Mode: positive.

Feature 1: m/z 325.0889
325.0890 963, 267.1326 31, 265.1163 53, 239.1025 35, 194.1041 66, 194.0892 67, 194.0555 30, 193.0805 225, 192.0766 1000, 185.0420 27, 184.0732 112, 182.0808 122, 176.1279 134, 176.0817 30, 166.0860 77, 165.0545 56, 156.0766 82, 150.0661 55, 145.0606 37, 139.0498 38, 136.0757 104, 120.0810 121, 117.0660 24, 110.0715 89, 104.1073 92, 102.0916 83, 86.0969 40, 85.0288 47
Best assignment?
Low-mass fragments fit 156.0766 C6H10N3O2+, 120.0810 C8H10N+, 104.1073 C5H14NO+, 102.0916 C5H12NO+. RT = 0.6 min

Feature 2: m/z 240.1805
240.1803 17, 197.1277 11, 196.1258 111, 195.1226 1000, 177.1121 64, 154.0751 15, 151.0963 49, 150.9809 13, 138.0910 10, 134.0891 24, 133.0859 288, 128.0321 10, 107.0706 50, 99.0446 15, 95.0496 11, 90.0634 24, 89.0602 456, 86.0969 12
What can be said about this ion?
Likely 3,6,9,12-Tetraoxatetradecan-1-ol, CCOCCOCCOCCOCCO (C10H22O5, [M+NH4]+). Likely class: Organooxygen compounds. Estimated probability 0.73. RT = 0.6 min.
Peak formulas, by exact mass: 240.1803 C10H26NO5+ (precursor) | 195.1226 C8H19O5+ (loss of C2H7N) | 177.1121 C8H17O4+ (loss of C2H9NO) | 151.0963 C6H15O4+ from *OCCOCCOCCO | 107.0706 C4H11O3+ from *OCCOCCO | 89.0602 C4H9O2+
Possible structures for C10H22O5 [M+NH4]+ (probability): 3,6,9,12-Tetraoxatetradecan-1-ol, CCOCCOCCOCCOCCO 0.73 | not listed 0.27

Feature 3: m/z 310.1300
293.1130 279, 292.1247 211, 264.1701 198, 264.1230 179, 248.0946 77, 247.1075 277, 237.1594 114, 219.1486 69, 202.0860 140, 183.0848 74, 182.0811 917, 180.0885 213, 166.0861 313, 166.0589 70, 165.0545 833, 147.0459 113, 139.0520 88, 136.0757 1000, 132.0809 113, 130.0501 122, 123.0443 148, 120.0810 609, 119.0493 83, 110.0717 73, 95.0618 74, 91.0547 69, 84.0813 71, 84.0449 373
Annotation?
C15H20NO6+; most likely C15H19NO6 as [M+H]+. No structure assigned. Likely class: Carboxylic acids and derivatives. Estimated probability 0.83. RT = 0.6 min.
Peak formulas, by exact mass: 264.1230 C14H18NO4+ (loss of CH2O2) | 202.0860 C12H12NO2+ | 182.0811 C9H12NO3+ | 166.0861 C9H12NO2+ | 165.0545 C9H9O3+ | 136.0757 C8H10NO+ | 132.0809 C9H10N+ | 130.0501 C5H8NO3+ | 123.0443 C7H7O2+ | 120.0810 C8H10N+ | 119.0493 C8H7O+ | 91.0547 C7H7+ | 84.0813 C5H10N+ | 84.0449 C4H6NO+
Possible structures for C15H19NO6 [M+H]+ (probability): O=C(O)CCCCC(=O)NC(Cc1ccc(O)cc1)C(=O)O (in silico) 0.06 | CC(CC(=O)O)CC(=O)NC(Cc1ccc(O)cc1)C(=O)O (in silico) 0.04 | not listed 0.90

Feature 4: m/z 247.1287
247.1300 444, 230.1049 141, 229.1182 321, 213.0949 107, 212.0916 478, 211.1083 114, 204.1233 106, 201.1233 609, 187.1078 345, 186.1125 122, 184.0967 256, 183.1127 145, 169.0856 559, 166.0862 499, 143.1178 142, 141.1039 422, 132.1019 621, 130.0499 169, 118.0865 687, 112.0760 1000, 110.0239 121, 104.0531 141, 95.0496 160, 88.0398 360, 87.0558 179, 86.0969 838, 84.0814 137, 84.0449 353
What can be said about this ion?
C10H19N2O5+; most likely C10H18N2O5 as [M+H]+. No structure assigned. Likely class: Carboxylic acids and derivatives. Estimated probability 0.94. RT = 0.6 min.
Peak formulas, by exact mass: 247.1300 C10H19N2O5+ (precursor) | 229.1182 C10H17N2O4+ (loss of H2O) | 212.0916 C10H14NO4+ (loss of H2O + NH3) | 211.1083 C10H15N2O3+ (loss of 2 H2O) | 204.1233 C9H18NO4+ (loss of HNCO) | 201.1233 C9H17N2O3+ (loss of CH2O2) | 187.1078 C8H15N2O3+ (loss of C2H4O2) | 186.1125 C9H16NO3+ (loss of CH3NO2) | 184.0967 C9H14NO3+ (loss of CH5NO2) | 183.1127 C9H15N2O2+ (loss of CH2O2 + H2O) | 169.0856 C9H13O3+ (loss of CH6N2O2) | 166.0862 C9H12NO2+ (loss of CH7NO3) | 143.1178 C7H15N2O+ | 132.1019 C6H14NO2+ | 130.0499 C5H8NO3+ | 118.0865 C5H12NO2+ | 112.0760 C6H10NO+ | 110.0239 C5H4NO2+ | 95.0496 C6H7O+ | 88.0398 C3H6NO2+ | 87.0558 C3H7N2O+ | 86.0969 C5H12N+ | 84.0814 C5H10N+ | 84.0449 C4H6NO+
Possible structures for C10H18N2O5 [M+H]+ (probability): aspartylleucine, CC(C)CC(NC(=O)C(N)CC(=O)O)C(=O)O 0.30 | Asp-Ile, CCC(C)C(NC(=O)C(N)CC(=O)O)C(=O)O 0.23 | not listed 0.47

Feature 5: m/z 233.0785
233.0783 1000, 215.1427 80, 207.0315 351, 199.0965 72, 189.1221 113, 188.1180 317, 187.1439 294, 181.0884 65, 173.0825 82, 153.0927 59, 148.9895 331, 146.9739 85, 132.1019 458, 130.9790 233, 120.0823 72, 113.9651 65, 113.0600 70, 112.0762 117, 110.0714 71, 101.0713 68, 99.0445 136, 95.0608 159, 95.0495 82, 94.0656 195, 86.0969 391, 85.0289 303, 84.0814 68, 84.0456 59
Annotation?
Low-mass fragments fit 113.0600 C6H9O2+, 112.0762 C6H10NO+, 101.0713 C4H9N2O+, 99.0445 C5H7O2+, 95.0608 C5H7N2+, 95.0495 C6H7O+, 94.0656 C6H8N+, 86.0969 C5H12N+, 85.0289 C4H5O2+, 84.0814 C5H10N+. RT = 0.6 min

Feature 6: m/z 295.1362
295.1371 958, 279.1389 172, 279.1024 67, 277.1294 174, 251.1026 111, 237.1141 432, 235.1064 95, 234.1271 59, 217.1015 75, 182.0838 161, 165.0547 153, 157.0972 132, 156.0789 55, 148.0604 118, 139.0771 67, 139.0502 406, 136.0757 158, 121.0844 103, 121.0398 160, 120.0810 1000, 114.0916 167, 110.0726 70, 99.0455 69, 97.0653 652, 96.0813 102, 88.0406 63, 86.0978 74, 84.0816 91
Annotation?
Low-mass fragments fit 139.0502 C6H7N2O2+, 114.0916 C6H12NO+, 97.0653 C6H9O+, 96.0813 C6H10N+, 84.0816 C5H10N+. RT = 0.6 min

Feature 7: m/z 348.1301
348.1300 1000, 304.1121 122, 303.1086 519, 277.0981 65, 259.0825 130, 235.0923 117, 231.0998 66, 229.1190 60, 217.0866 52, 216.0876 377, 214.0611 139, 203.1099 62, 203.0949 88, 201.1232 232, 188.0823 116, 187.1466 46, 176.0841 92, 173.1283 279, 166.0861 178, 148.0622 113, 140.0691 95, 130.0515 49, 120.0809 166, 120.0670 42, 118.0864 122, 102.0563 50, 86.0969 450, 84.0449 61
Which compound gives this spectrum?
Tentatively Kinetin Riboside, OCC1OC(n2cnc3c(NCc4ccco4)ncnc32)C(O)C1O (C15H17N5O5, [M+H]+). Estimated probability 0.52. RT = 0.6 min.
Peak formulas, by exact mass: 348.1300 C15H18N5O5+ (precursor) | 303.1086 C14H15N4O4+ (loss of CH3NO) | 259.0825 C12H11N4O3+ (loss of C3H7NO2) | 231.0998 C12H13N3O2+• | 216.0876 C10H10N5O+ | 214.0611 C11H8N3O2+ | 203.0949 C12H13NO2+• | 188.0823 C10H10N3O+ | 176.0841 C11H12O2+• | 166.0861 C9H12NO2+ | 148.0622 C6H6N5+ | 140.0691 C5H8N4O+• | 120.0809 C8H10N+ | 118.0864 C5H12NO2+ | 86.0969 C5H12N+ | 84.0449 C4H6NO+
Possible structures for C15H17N5O5 [M+H]+ (probability): Kinetin Riboside, OCC1OC(n2cnc3c(NCc4ccco4)ncnc32)C(O)C1O 0.52 | not listed 0.48

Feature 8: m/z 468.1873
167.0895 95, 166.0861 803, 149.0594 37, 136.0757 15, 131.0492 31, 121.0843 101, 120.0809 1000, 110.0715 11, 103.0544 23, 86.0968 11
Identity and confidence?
Low-mass fragments fit 120.0809 C8H10N+. RT = 0.6 min

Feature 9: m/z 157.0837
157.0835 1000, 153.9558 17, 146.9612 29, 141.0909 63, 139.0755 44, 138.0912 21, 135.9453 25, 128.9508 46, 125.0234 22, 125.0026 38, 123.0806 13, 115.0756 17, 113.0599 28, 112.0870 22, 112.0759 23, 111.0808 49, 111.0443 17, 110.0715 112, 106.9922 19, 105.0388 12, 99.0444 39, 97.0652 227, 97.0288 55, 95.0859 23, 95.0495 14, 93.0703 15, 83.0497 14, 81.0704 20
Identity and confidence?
Ion formula probably C6H14NaO3+. The call may need more than this one scan. RT = 0.6 min

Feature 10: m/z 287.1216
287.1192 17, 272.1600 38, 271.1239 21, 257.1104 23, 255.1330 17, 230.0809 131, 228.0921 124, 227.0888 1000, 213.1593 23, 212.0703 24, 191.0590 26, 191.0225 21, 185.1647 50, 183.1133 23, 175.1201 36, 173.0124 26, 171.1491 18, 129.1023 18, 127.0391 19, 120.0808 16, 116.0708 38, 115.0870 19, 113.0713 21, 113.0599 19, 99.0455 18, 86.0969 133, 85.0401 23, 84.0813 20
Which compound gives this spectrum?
Low-mass fragments fit 86.0969 C5H12N+. Candidate ion formulas, none certain: C16H19N2OS+ 0.09. RT = 0.6 min

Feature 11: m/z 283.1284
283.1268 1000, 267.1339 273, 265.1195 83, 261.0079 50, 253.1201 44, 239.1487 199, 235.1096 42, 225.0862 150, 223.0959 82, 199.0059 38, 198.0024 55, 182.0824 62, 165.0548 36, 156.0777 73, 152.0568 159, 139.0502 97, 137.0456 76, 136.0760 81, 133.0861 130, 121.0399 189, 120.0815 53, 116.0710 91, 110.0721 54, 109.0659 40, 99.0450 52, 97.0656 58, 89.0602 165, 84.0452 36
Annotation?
Low-mass fragments fit 139.0502 C6H7N2O2+, 136.0760 C8H10NO+, 133.0861 C6H13O3+, 120.0815 C8H10N+, 116.0710 C5H10NO2+, 99.0450 C5H7O2+, 97.0656 C6H9O+, 89.0602 C4H9O2+, 84.0452 C4H6NO+. RT = 0.6 min

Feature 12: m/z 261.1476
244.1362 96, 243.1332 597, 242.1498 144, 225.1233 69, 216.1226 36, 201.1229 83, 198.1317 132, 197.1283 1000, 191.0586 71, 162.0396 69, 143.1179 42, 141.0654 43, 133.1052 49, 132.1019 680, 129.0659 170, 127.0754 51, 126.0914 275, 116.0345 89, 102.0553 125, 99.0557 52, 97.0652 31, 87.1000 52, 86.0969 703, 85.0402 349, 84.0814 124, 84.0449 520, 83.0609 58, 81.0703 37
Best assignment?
Low-mass fragments fit 99.0557 C4H7N2O+, 86.0969 C5H12N+, 85.0402 C3H5N2O+, 84.0814 C5H10N+, 84.0449 C4H6NO+, 83.0609 C4H7N2+. RT = 0.6 min

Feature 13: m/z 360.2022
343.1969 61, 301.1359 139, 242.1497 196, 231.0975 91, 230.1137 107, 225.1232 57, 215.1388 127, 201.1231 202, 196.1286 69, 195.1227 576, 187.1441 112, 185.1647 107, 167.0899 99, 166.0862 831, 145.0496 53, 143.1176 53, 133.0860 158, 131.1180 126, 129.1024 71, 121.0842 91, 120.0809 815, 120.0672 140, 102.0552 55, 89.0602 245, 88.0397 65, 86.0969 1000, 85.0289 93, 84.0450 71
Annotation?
Ion formula probably C17H30NO7+. This scan alone may not settle the call. Estimated probability 0.80. RT = 0.6 min.
Peak formulas, by exact mass: 195.1227 C8H19O5+ | 166.0862 C9H12NO2+ | 145.0496 C6H9O4+ | 133.0860 C6H13O3+ | 89.0602 C4H9O2+ | 85.0289 C4H5O2+

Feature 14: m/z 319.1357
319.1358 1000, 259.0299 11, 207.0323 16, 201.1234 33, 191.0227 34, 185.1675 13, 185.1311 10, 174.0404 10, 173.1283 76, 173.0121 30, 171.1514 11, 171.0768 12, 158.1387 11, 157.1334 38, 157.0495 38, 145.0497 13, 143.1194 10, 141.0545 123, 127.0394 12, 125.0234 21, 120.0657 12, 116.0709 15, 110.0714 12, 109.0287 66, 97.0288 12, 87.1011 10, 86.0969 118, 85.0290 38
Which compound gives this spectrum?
Likely magnesium adduct ion: MgC14H24O5Na+. Estimated probability 0.55. RT = 0.6 min

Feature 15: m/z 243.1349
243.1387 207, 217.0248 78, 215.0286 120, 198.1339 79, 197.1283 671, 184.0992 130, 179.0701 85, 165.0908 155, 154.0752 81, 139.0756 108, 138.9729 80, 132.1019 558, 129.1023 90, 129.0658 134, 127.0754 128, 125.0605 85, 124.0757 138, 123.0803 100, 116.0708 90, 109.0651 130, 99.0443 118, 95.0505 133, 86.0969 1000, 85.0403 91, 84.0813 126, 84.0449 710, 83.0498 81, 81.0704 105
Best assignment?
Ion formula probably C11H19N2O4+. This scan alone may not settle the call. Estimated probability 0.72. RT = 0.6 min.
Peak formulas, by exact mass: 197.1283 C10H17N2O2+ (loss of CH2O2) | 179.0701 C10H11O3+ (loss of CH8N2O) | 165.0908 C10H13O2+ (loss of CH6N2O2) | 139.0756 C8H11O2+ | 132.1019 C6H14NO2+ | 129.1023 C6H13N2O+ | 129.0658 C5H9N2O2+ | 127.0754 C7H11O2+ | 125.0605 C7H9O2+ | 124.0757 C7H10NO+ | 116.0708 C5H10NO2+ | 109.0651 C7H9O+ | 99.0443 C5H7O2+ | 86.0969 C5H12N+ | 85.0403 C3H5N2O+ | 84.0813 C5H10N+ | 84.0449 C4H6NO+ | 83.0498 C5H7O+ | 81.0704 C6H9+
Possible structures for C11H18N2O4 [M+H]+ (probability): 3-(5-butan-2-yl-3,6-dioxopiperazin-2-yl)propanoic acid, CCC(C)C1NC(=O)C(CCC(=O)O)NC1=O 0.05 | PyroglutamylIsoleucine, CCC(C)C(NC(=O)C1CCC(=O)N1)C(=O)O 0.04 | Pyroglutamylleucine, CC(C)CC(NC(=O)C1CCC(=O)N1)C(=O)O 0.03 | not listed 0.88

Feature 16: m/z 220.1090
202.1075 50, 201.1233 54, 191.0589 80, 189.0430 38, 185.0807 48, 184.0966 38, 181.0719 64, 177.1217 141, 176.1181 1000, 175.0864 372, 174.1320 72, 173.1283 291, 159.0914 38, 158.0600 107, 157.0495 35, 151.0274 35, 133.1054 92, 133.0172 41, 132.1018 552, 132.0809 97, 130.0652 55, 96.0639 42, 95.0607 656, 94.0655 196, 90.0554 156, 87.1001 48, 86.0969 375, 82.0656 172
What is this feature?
C11H14N3O2+; most likely C11H13N3O2 as [M+H]+. No structure assigned. Estimated probability 0.77. RT = 0.7 min.
Peak formulas, by exact mass: 176.1181 C10H14N3+ (loss of CO2) | 175.0864 C10H11N2O+ (loss of CH3NO) | 158.0600 C10H8NO+ (loss of CH6N2O) | 132.0809 C9H10N+ (loss of C2H4N2O2) | 130.0652 C9H8N+ (loss of C2H6N2O2) | 95.0607 C5H7N2+ | 94.0655 C6H8N+ | 90.0554 C3H8NO2+ | 82.0656 C5H8N+

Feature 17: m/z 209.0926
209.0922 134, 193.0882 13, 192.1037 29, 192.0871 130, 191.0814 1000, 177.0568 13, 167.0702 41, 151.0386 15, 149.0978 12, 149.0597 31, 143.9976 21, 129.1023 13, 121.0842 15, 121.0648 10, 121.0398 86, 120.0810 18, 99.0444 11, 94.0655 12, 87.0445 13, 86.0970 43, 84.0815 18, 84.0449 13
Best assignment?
Likely calcium adduct ion: CaC7H18N2ONa+. Estimated probability 0.62. RT = 0.6 min

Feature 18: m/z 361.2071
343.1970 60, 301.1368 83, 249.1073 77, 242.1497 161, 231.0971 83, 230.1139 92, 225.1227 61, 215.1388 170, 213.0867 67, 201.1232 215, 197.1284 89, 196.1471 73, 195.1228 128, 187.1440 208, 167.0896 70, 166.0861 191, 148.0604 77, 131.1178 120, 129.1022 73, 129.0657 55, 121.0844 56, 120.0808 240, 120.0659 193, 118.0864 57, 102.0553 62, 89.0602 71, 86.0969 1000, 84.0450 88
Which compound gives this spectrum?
[M+H]+ of C15H28N4O6; a weak lead is Leu-Gln-Thr, CC(C)CC(N)C(=O)NC(CCC(N)=O)C(=O)NC(C(=O)O)C(C)O or something close to it. Estimated probability 0.51. RT = 0.6 min.
Peak formulas, by exact mass: 343.1970 C15H27N4O5+ (loss of H2O) | 249.1073 C9H17N2O6+ | 242.1497 C11H20N3O3+ | 231.0971 C9H15N2O5+ | 230.1139 C9H16N3O4+ | 225.1227 C11H17N2O3+ | 215.1388 C10H19N2O3+ | 213.0867 C9H13N2O4+ | 201.1232 C9H17N2O3+ | 197.1284 C10H17N2O2+ | 195.1228 C8H19O5+ | 187.1440 C9H19N2O2+ | 166.0861 C9H12NO2+ | 148.0604 C5H10NO4+ | 131.1178 C6H15N2O+ | 129.1022 C6H13N2O+ | 129.0657 C5H9N2O2+ | 120.0808 C8H10N+ | 120.0659 C4H10NO3+ | 118.0864 C5H12NO2+ | 102.0553 C4H8NO2+ | 89.0602 C4H9O2+ | 86.0969 C5H12N+ | 84.0450 C4H6NO+
Possible structures for C15H28N4O6 [M+H]+ (probability): Leu-Gln-Thr, CC(C)CC(N)C(=O)NC(CCC(N)=O)C(=O)NC(C(=O)O)C(C)O 0.32 | Leu-Thr-Gln, CC(C)CC(N)C(=O)NC(C(=O)NC(CCC(N)=O)C(=O)O)C(C)O 0.05 | Ile-Gln-Thr, CCC(C)C(N)C(=O)NC(CCC(N)=O)C(=O)NC(C(=O)O)C(C)O 0.05 | not listed 0.58

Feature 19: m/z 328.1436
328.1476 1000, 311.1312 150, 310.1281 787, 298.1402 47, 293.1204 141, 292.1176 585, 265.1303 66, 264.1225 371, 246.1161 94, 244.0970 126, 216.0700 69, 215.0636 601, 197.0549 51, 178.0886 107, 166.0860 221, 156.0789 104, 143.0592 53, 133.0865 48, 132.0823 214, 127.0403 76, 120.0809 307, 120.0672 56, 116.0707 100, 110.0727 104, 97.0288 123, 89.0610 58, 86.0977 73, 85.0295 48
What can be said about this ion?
Low-mass fragments fit 120.0809 C8H10N+, 116.0707 C5H10NO2+, 97.0288 C5H5O2+. RT = 0.6 min

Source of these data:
Listed for the study as a whole: Homo sapiens, environmental samples
Mass spectrometer: Orbitrap (Q-Exactive)
Preparation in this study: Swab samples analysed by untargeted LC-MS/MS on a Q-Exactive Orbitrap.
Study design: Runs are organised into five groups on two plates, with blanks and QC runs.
Run details: material: swab
